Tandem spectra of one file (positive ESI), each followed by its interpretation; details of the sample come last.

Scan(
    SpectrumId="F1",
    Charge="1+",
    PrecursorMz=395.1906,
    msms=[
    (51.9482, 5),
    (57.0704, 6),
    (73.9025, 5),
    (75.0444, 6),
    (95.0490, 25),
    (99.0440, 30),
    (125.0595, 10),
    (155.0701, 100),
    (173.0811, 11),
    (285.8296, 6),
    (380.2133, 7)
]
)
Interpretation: C17H31O10+; most likely C17H30O10 as [M+H]+. No structure assigned. A better scan would help confirm this. Retention 6.8 min.
Possible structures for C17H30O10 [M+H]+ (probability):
  COCC1OC(OC2C3COC(O3)C(OC)C2OC)C(OC)C(OC)C1O (in silico), p=0.08
  COCC1OC(OC2C3COC(O3)C(O)C2OC)C(OC)C(OC)C1OC (in silico), p=0.03
  COCC1OC(OC2C=C(OC)C(O)OC2CO)C(OC)C(OC)C1OC, p=0.03
  not listed, p=0.86
Annotated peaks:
  m/z 173.0811 C8H13O4+
  m/z 155.0701 C8H11O3+
  m/z 125.0595 C7H9O2+
  m/z 99.0440 C5H7O2+
  m/z 95.0490 C6H7O+
  m/z 75.0444 C3H7O2+
  m/z 57.0704 C4H9+

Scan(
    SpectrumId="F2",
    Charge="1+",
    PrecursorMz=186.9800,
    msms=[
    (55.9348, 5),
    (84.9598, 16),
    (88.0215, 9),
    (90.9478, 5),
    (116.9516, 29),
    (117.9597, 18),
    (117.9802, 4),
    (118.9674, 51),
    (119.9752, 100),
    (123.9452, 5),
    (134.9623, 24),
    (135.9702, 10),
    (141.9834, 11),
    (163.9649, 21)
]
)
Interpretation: Reads as inorganic or metal-containing ion. Retention 6.8 min.

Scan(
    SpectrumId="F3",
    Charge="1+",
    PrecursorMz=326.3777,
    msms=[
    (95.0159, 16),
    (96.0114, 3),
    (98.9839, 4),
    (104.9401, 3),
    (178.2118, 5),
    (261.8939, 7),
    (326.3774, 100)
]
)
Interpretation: Ion formula probably C22H48N+. Retention 6.9 min.

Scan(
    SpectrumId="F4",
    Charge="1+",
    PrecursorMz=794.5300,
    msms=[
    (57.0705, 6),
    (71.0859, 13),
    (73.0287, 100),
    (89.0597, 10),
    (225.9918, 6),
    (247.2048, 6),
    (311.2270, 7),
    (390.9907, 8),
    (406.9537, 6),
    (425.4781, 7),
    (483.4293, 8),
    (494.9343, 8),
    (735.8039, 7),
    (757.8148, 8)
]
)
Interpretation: C40H76NO14+; most likely C40H72O14 as [M+NH4]+. No structure assigned. Retention 7.1 min.
Possible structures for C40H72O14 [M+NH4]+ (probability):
  CCCCCCCCCc1ccc(OCCOCCOCCOCCOCCOCCOCCOCCOCCOCCOCCOCC(=O)OC)cc1, p=0.12
  CCCCCCCCCc1ccc(OCCOCCOCCOCCOCCOCCOCCOCCOCCOCCOCCOCCC(=O)O)cc1, p=0.10
  CCCCCCCCCc1ccc(OCCOCCOCCOCCOCCOCCOCCOCCOCCOCCOCCOCCOC=O)cc1 (in silico), p=0.06
  not listed, p=0.72
Annotated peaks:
  m/z 247.2048 C17H27O+
  m/z 89.0597 C4H9O2+
  m/z 73.0287 C3H5O2+
  m/z 71.0859 C5H11+
  m/z 57.0705 C4H9+

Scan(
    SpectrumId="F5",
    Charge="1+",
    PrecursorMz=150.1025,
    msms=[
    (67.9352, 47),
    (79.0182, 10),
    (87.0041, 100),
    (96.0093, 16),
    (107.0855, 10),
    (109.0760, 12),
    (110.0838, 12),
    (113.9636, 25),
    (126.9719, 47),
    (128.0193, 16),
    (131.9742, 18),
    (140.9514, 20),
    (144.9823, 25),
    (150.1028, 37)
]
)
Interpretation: Composition C8H12N3+; not identified further. A better scan would help confirm this. Some main peaks are unassigned, so the spectrum may be mixed. Retention 7.1 min.

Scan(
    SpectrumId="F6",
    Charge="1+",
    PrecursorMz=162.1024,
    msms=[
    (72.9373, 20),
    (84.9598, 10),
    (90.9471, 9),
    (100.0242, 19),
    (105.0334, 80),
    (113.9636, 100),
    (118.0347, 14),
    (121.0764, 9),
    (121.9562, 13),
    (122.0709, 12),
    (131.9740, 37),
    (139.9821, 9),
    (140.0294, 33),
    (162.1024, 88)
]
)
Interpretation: Ion formula probably C9H12N3+. This spectrum alone may not be enough to confirm it. Some main peaks are unassigned, so the spectrum may be mixed. Retention 7.3 min.

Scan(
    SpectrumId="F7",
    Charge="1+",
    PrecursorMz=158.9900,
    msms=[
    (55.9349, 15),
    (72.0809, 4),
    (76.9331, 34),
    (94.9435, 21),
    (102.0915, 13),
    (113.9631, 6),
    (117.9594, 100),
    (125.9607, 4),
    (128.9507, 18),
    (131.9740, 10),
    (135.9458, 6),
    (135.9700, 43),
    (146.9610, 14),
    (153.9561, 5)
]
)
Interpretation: Reads as inorganic or metal-containing ion. Retention 7.4 min.

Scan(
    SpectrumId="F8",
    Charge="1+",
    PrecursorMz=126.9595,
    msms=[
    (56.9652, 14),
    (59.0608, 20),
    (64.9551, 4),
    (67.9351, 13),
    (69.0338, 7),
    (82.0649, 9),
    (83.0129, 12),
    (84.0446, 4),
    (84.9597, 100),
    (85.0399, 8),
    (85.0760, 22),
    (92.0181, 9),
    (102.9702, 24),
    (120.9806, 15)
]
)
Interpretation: No annotation. Retention 7.7 min.

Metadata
Source: Homo sapiens
Acquired on: Q Exactive
Study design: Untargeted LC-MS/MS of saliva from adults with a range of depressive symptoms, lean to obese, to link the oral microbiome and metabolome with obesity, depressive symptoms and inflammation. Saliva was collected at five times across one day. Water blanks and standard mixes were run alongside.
Time: waking
Extract: 80% methanol
Material: saliva
Title: SEED - Saliva Dataset
Keywords: saliva, human, SEED
Repository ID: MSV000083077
